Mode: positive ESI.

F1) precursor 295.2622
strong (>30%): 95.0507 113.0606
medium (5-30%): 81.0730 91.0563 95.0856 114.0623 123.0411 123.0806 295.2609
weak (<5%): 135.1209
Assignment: Ion formula C19H35O2+; adduct and structure open. This scan alone may not settle the call. RT = 7.5 min

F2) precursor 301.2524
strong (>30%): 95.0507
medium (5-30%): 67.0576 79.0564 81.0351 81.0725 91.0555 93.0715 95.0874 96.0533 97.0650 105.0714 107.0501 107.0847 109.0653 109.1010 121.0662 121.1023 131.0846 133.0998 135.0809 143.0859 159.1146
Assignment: Ion formula probably C21H33O+. This spectrum alone may not be enough to confirm it. Much of the strong signal is not assigned to this ion. RT = 7.8 min

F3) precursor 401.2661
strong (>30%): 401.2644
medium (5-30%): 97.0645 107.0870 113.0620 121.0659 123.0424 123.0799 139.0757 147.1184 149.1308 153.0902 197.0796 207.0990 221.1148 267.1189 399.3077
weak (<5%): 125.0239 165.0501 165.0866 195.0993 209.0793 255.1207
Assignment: Ion formula probably C23H38NaO4+. Another ion of the same compound would help confirm this. (p = 0.64). RT = 7.8 min.
Peak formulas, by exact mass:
- 97.0645 = C6H9O+
- 123.0424 = C5H8NaO2+
- 123.0799 = C8H11O+
- 125.0239 = C6H5O3+
- 139.0757 = C8H11O2+
- 153.0902 = C9H13O2+
- 195.0993 = C9H16NaO3+
- 197.0796 = C10H13O4+
- 207.0990 = C10H16NaO3+
- 221.1148 = C11H18NaO3+
- 401.2644 = C23H38NaO4+ (precursor)

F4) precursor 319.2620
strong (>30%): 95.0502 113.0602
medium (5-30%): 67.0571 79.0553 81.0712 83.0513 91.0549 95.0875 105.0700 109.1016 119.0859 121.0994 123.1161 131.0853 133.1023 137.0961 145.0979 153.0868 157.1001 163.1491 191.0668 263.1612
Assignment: Fragments with one fitting formula: 137.0961 C9H13O+, 131.0853 C10H11+, 123.1161 C9H15+, 119.0859 C9H11+, 113.0602 C6H9O2+, 109.1016 C8H13+, 105.0700 C8H9+, 91.0549 C7H7+. Formula: undetermined. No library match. RT = 7.9 min

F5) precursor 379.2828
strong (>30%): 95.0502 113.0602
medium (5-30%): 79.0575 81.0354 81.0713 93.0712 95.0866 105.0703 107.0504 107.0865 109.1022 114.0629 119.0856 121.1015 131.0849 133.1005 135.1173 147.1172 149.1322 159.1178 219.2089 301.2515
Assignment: Fragments with one fitting formula: 149.1322 C11H17+, 147.1172 C11H15+, 135.1173 C10H15+, 133.1005 C10H13+, 131.0849 C10H11+, 121.1015 C9H13+, 119.0856 C9H11+, 113.0602 C6H9O2+, 105.0703 C8H9+. Formula: undetermined. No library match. RT = 7.9 min

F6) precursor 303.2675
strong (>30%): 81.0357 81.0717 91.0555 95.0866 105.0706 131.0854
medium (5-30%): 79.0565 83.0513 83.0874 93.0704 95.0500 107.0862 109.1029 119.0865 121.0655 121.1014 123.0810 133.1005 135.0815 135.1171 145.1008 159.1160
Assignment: Fragments with one fitting formula: 159.1160 C12H15+, 145.1008 C11H13+, 135.1171 C10H15+, 133.1005 C10H13+, 131.0854 C10H11+, 123.0810 C8H11O+, 121.1014 C9H13+, 121.0655 C8H9O+, 107.0862 C8H11+, 105.0706 C8H9+, 93.0704 C7H9+. Formula: undetermined. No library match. RT = 8.1 min

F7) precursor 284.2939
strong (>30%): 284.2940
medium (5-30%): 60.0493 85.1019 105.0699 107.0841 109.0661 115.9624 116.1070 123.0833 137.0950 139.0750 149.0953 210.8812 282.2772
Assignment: Ion formula probably C18H38NO+. RT = 8.8 min

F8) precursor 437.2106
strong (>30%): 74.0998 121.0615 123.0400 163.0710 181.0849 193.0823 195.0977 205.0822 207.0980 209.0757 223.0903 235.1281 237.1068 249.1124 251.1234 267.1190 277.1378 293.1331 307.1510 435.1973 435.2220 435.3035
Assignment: Formula: undetermined. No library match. RT = 11.9 min

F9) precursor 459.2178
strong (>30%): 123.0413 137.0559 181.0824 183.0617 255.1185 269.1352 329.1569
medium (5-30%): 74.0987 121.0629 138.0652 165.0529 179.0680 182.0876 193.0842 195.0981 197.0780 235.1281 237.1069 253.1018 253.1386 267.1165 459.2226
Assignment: Fragments with one fitting formula: 138.0652 C6H8N3O+. Formula: undetermined. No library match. RT = 12.1 min

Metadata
Source: Homo sapiens
Instrument: maXis
Preparation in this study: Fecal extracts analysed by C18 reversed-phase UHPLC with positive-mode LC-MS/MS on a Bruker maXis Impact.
Run details: method: C18 RP-UHPLC, positive mode, Bruker maXis Impact; material: feces; time: post supplementation; treatment: ketone supplementation with ketogenic diet
Data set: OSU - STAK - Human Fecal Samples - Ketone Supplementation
